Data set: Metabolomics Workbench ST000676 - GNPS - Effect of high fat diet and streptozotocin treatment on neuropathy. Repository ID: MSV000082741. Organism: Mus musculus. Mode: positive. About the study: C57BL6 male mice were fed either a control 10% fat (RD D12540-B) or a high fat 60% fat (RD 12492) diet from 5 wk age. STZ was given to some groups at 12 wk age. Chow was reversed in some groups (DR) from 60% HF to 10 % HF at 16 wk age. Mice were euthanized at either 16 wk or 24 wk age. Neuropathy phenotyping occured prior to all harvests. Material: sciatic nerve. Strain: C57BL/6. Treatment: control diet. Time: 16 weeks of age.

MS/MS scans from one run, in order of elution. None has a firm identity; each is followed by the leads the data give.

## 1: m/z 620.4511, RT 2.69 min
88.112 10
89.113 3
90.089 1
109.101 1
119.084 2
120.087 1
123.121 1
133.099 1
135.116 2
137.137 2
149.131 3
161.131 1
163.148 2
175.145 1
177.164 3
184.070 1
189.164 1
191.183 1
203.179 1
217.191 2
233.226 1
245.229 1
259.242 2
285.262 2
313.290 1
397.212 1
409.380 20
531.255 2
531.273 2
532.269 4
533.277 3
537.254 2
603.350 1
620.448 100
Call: Ion formula probably C36H62NO7+.
Annotated peaks: 88.112: C5H14N+ | 109.101: C8H13+ | 135.116: C10H15+ | 161.131: C12H17+ | 163.148: C12H19+ | 177.164: C13H21+ | 189.164: C14H21+ | 203.179: C15H23+ | 233.226: C17H29+ | 259.242: C19H31+ | 313.290: C23H37+ | 409.380: C30H49+ | 620.448: C36H62NO7+ precursor

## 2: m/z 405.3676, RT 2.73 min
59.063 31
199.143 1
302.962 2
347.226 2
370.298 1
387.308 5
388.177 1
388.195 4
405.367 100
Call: Ion formula probably C22H49N2O4+. Another ion of the same compound would help confirm this.

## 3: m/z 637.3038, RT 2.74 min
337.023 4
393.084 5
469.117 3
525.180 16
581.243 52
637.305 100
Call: Ion formula probably C33H51O8P2+. Another ion of the same compound would help confirm this.
Annotated peaks: 393.084: C15H23O8P2+ | 469.117: C21H27O8P2+ | 525.180: C25H35O8P2+ | 581.243: C29H43O8P2+ (C4H8 lost) | 637.305: C33H51O8P2+ precursor

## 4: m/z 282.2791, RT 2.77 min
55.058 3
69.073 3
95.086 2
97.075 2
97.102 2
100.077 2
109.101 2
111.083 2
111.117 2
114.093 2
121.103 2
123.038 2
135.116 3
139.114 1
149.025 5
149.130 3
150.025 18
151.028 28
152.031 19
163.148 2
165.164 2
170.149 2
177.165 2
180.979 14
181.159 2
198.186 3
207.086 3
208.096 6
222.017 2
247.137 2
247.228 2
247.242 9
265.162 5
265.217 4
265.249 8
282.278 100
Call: Ion formula probably C18H36NO+.

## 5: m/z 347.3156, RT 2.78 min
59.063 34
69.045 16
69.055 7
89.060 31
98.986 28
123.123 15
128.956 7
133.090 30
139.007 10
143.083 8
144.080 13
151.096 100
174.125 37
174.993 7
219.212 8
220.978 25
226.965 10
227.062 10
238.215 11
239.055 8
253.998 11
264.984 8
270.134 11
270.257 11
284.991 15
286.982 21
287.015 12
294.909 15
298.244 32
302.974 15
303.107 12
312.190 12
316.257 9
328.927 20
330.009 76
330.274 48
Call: Ion formula probably C20H43O4+. A better scan would help confirm this.

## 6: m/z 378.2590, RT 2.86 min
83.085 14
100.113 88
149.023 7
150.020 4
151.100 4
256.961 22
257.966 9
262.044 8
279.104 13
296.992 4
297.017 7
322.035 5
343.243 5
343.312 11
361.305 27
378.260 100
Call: Low-mass fragments fit 100.113 C6H14N+, 83.085 C6H11+.

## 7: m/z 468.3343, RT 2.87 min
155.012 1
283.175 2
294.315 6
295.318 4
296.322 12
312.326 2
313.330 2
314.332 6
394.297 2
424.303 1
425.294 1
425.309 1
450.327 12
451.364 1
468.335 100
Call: Ion formula probably C23H49NO6P+. What was isolated is the M+2 isotope of that ion.

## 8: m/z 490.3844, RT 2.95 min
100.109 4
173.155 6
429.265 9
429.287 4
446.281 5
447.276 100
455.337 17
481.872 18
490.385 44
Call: Ion formula probably C28H53NNaO4+. Another ion of the same compound would help confirm this.

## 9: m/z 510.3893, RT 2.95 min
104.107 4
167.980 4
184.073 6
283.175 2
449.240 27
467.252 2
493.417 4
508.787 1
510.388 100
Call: The ion is C26H57NO6P+.

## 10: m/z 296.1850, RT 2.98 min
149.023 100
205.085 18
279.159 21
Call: Tentatively Dibutyl phthalate, CCCCOC(=O)c1ccccc1C(=O)OCCCC or a related isomer (C16H22O4, [M+NH4]+). Class: Benzene and substituted derivatives.
Annotated peaks: 149.023: C8H5O3+ | 279.159: C16H23O4+ (NH3 lost)
Ranked candidates for C16H22O4 [M+NH4]+: Dibutyl phthalate, CCCCOC(=O)c1ccccc1C(=O)OCCCC: 0.53 | Diisobutyl phthalate, CC(C)COC(=O)c1ccccc1C(=O)OCC(C)C: 0.03 | other: 0.44

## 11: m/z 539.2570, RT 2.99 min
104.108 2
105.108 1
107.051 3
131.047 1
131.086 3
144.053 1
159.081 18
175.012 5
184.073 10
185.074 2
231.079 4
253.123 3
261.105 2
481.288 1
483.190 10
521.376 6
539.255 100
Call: Low-mass fragments fit 131.086 C10H11+, 104.108 C5H14NO+.

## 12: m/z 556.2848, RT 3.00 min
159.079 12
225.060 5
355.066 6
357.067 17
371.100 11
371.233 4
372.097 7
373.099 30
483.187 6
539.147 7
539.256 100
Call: Candidate ion formulas, none certain: C26H42N3O10+ (score 0.24, explains 79%). Losses from the precursor: NH3 to 539.256.

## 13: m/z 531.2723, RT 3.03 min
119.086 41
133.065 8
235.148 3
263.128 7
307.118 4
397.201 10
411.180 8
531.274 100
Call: Ion formula probably C33H39O6+. Another ion of the same compound would help confirm this.
Annotated peaks: 119.086: C9H11+ | 133.065: C9H9O+ | 235.148: C18H19+ | 263.128: C15H19O4+ | 307.118: C16H19O6+ | 397.201: C24H29O5+ | 411.180: C24H27O6+ | 531.274: C33H39O6+ precursor

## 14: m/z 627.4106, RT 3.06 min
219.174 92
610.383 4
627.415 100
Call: Candidate ion formulas, none certain: C35H55N4O6+ (score 0.31, explains 85%).

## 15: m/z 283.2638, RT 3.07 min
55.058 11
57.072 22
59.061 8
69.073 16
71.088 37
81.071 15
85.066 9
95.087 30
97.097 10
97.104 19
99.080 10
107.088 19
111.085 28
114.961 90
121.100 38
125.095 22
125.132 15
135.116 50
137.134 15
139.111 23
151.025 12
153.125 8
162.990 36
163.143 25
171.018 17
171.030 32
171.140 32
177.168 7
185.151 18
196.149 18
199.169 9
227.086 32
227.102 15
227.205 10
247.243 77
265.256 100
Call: Losses from the precursor: 2 H2O to 247.243. Low-mass fragments fit 125.132 C9H17+, 95.087 C7H11+, 81.071 C6H9+, 59.061 C2H7N2+.

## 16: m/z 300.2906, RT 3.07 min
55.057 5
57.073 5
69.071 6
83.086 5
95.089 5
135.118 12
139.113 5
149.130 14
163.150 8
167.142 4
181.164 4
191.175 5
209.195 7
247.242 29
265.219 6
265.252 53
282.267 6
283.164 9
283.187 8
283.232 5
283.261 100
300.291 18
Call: The ion is C18H38NO2+. A better scan would help confirm this.
Annotated peaks: 69.071: C5H9+ | 83.086: C6H11+ | 135.118: C10H15+ | 247.242: C18H31+ (2 H2O + NH3 lost) | 265.252: C18H33O+ (H2O + NH3 lost) | 283.261: C18H35O2+ (NH3 lost) | 300.291: C18H38NO2+ precursor
